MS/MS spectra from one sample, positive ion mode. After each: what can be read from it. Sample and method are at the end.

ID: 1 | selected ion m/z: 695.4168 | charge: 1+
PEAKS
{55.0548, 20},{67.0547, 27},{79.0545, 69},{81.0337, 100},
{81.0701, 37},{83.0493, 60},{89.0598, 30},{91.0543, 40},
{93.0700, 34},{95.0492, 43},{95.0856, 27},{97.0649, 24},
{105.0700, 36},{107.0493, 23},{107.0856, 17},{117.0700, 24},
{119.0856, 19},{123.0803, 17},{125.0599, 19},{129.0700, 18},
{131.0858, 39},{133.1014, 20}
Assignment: Tentative formulas, best first: C41H59O9+ (100% of fragment height). By mass alone: 83.0493 C5H7O+, 81.0337 C5H5O+, 79.0545 C6H7+. tR 4.8 min.

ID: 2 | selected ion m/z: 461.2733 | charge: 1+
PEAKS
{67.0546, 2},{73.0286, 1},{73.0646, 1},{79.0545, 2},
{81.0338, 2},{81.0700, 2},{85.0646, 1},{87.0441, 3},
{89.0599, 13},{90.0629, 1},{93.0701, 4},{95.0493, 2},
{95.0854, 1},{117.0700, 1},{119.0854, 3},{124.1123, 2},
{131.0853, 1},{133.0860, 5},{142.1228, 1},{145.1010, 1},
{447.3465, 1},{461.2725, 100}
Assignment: Likely formula C21H42O9 ([M+Na]+, ion C21H42NaO9+). This ion alone may not settle the call. tR 4.8 min.

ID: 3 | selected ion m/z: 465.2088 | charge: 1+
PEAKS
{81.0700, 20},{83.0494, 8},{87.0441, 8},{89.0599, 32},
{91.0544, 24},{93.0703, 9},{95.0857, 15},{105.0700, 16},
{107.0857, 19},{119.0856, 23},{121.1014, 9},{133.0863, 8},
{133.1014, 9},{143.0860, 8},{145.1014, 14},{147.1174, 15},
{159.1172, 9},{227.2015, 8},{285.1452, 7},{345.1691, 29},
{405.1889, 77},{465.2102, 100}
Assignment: Fragments: 405.1889 C20H30NaO7+, 345.1691 C20H25O5+, 91.0544 C7H7+, 89.0599 C4H9O2+. Best ion formula, uncertain: C22H34NaO9+. tR 4.9 min.

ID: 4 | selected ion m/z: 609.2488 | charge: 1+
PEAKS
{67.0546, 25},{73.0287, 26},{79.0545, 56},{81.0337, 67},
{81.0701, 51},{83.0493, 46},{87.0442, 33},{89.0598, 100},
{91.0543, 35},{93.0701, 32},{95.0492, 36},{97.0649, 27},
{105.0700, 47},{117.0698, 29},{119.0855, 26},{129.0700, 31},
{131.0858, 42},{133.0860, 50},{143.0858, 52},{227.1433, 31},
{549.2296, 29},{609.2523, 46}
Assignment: Peaks explained: 89.0598 C4H9O2+, 81.0337 C5H5O+. Best ion formula, uncertain: C28H42NaO13+. tR 5.0 min.

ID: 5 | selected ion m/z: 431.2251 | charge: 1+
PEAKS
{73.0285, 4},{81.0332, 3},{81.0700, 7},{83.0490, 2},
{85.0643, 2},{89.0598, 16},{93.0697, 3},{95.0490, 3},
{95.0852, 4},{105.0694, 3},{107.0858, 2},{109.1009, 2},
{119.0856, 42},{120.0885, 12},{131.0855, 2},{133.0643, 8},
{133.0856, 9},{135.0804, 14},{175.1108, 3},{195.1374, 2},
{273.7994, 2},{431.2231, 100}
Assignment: By mass alone: 135.0804 C9H11O+, 119.0856 C9H11+, 89.0598 C4H9O2+. tR 5.0 min.

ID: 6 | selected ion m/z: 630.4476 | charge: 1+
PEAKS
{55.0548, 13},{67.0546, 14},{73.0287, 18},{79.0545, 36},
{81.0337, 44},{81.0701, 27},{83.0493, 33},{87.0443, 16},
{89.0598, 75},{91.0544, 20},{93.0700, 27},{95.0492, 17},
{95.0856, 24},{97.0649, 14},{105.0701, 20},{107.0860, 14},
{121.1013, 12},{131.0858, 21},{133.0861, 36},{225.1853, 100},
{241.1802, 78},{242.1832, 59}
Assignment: By mass alone: 89.0598 C4H9O2+, 81.0337 C5H5O+, 79.0545 C6H7+. tR 5.0 min.

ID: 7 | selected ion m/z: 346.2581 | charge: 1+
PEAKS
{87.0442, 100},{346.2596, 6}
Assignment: Ion formula C18H36NO5+; adduct and structure open. A better scan would help confirm this. tR 5.1 min.

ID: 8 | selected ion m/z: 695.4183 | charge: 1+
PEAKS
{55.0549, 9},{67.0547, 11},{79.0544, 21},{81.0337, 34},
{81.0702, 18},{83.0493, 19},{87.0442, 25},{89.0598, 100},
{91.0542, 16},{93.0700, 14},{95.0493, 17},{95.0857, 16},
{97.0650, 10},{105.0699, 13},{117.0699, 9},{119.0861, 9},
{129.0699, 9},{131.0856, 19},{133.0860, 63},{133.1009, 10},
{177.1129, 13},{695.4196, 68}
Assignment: Tentatively CCCCCCCC(=O)OCCOCCOCCOCCOCCOCCOCCOCCOCCOCCOCCOCCO (C32H64O14, [M+Na]+). Likely class: Fatty Acyls. This ion alone may not settle the call. tR 5.3 min.

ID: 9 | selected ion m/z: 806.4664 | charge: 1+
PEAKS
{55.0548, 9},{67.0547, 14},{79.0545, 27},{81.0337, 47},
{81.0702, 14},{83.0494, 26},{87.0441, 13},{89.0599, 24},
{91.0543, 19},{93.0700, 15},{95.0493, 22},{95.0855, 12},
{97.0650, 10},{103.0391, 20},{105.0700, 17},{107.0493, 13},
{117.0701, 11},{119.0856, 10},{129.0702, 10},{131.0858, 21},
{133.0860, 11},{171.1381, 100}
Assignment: By mass alone: 171.1381 C10H19O2+, 81.0337 C5H5O+, 79.0545 C6H7+. tR 5.5 min.

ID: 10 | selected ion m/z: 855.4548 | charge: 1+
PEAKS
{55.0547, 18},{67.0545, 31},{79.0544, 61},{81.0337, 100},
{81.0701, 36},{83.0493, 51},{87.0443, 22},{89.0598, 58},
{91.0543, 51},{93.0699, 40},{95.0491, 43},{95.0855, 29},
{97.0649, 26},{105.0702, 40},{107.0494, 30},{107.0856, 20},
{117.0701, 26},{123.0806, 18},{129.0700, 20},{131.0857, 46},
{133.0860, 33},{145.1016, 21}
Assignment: By mass alone: 89.0598 C4H9O2+, 81.0337 C5H5O+, 79.0544 C6H7+. tR 5.5 min.

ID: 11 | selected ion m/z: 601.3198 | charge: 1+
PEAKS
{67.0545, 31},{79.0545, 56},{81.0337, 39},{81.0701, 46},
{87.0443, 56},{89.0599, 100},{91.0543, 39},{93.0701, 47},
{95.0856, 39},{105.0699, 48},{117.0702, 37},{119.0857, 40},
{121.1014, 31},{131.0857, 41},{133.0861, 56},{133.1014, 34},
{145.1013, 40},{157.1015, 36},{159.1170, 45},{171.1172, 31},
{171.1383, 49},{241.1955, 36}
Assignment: Best ion formula, uncertain: C30H49O12+. A better scan would help confirm this. tR 5.6 min.

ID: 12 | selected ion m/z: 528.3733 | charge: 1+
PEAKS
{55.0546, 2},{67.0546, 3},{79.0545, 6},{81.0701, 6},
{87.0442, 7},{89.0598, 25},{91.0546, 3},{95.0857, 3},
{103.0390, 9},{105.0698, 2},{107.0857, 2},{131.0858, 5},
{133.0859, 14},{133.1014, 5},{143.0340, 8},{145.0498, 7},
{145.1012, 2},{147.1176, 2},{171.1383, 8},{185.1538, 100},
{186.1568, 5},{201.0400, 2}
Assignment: Tentative formulas, best first: C25H54NO10+ (96% of fragment height). If right, neutral C25H50O10, [M+NH4]+. By mass alone: 171.1383 C10H19O2+, 103.0390 C4H7O3+, 89.0598 C4H9O2+. tR 5.7 min.

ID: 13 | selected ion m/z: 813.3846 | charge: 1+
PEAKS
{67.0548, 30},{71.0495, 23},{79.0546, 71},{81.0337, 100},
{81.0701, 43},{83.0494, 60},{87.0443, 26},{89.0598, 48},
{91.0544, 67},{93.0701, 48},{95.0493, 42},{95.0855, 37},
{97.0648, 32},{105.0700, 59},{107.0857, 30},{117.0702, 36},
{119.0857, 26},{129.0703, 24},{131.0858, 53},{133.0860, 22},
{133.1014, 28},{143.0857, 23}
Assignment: By mass alone: 91.0544 C7H7+, 81.0337 C5H5O+, 79.0546 C6H7+. tR 5.8 min.

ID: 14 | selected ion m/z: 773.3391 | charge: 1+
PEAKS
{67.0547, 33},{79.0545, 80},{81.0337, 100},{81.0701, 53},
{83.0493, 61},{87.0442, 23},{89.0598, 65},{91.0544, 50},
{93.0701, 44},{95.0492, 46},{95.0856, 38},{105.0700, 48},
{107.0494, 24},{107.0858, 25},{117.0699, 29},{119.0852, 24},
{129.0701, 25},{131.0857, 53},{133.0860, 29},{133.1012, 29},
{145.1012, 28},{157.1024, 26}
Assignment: By mass alone: 89.0598 C4H9O2+, 81.0337 C5H5O+, 79.0545 C6H7+. tR 5.8 min.

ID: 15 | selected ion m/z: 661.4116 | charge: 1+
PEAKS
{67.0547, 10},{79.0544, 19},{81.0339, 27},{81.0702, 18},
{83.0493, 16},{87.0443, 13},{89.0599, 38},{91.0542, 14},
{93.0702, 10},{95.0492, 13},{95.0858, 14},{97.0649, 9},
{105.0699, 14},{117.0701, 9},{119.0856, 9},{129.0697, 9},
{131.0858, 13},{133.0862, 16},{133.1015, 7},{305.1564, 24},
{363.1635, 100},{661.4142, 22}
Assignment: By mass alone: 89.0599 C4H9O2+, 81.0339 C5H5O+, 79.0544 C6H7+. tR 5.9 min.

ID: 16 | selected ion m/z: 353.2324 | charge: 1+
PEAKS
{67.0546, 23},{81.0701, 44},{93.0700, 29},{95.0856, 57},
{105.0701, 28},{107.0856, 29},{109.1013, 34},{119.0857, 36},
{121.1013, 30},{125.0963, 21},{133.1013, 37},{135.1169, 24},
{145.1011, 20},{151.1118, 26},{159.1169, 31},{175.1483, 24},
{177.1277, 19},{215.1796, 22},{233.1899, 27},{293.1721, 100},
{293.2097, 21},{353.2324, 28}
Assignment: Likely formula C20H32O5 ([M+H]+, ion C20H33O5+). tR 5.9 min.

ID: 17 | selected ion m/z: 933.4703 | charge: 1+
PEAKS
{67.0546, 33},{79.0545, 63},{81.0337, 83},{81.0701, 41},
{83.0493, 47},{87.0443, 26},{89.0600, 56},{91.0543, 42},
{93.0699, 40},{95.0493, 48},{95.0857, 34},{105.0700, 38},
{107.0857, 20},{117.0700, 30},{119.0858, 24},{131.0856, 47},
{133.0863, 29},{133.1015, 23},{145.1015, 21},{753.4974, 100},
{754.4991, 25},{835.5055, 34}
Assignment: By mass alone: 89.0600 C4H9O2+, 81.0337 C5H5O+, 79.0545 C6H7+. tR 5.9 min.

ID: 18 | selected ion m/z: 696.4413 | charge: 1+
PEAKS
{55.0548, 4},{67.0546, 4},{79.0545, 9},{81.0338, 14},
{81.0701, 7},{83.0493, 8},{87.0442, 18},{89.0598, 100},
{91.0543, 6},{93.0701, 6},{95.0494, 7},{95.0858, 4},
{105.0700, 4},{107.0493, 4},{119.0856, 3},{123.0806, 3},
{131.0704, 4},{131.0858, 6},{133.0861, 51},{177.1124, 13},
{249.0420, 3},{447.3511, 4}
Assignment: By mass alone: 89.0598 C4H9O2+, 87.0442 C4H7O2+, 81.0338 C5H5O+. tR 6.0 min.

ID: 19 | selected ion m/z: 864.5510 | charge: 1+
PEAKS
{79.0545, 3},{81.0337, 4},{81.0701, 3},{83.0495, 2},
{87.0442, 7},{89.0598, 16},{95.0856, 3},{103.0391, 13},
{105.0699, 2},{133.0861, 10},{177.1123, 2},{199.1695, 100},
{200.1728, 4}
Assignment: By mass alone: 103.0391 C4H7O3+, 89.0598 C4H9O2+, 87.0442 C4H7O2+. tR 6.0 min.

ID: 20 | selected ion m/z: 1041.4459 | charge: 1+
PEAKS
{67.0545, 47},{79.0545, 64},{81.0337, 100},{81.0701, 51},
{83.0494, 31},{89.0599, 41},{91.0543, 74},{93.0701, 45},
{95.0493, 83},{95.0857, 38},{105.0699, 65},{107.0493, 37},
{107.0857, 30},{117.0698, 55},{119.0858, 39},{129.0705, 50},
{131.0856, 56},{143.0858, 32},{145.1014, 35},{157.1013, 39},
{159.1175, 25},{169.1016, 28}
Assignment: By mass alone: 95.0493 C6H7O+, 91.0543 C7H7+, 81.0337 C5H5O+. tR 6.2 min.

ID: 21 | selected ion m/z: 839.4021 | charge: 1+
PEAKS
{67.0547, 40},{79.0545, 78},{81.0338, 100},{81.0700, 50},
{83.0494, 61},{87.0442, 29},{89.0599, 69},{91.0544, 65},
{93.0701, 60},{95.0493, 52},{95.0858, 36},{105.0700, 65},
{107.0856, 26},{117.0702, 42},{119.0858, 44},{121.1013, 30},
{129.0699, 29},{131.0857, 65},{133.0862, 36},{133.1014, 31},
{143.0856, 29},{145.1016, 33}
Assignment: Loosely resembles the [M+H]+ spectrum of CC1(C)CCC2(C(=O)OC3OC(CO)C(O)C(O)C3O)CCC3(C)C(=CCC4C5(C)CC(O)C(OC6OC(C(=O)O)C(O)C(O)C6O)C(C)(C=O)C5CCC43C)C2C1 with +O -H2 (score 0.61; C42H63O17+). By mass alone: 89.0599 C4H9O2+, 81.0338 C5H5O+, 79.0545 C6H7+. tR 6.2 min.

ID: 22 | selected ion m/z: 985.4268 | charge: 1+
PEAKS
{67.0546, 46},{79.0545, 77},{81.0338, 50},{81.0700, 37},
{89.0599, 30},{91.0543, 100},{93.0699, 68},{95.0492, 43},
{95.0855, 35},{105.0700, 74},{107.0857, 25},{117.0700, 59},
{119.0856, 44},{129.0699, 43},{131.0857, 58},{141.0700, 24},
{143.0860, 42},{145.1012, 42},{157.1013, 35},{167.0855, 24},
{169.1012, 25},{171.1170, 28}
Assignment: By mass alone: 105.0700 C8H9+, 91.0543 C7H7+, 79.0545 C6H7+. tR 6.2 min.

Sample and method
Sample origin: Homo sapiens
Mass spectrometer: Q Exactive
Preparation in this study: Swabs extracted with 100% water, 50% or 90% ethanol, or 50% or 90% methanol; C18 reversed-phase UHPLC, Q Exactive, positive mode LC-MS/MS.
Extract: 90% ethanol
Method: C18 RP-UHPLC Q Exactive positive
Swab type: S1
Material: feces
Project: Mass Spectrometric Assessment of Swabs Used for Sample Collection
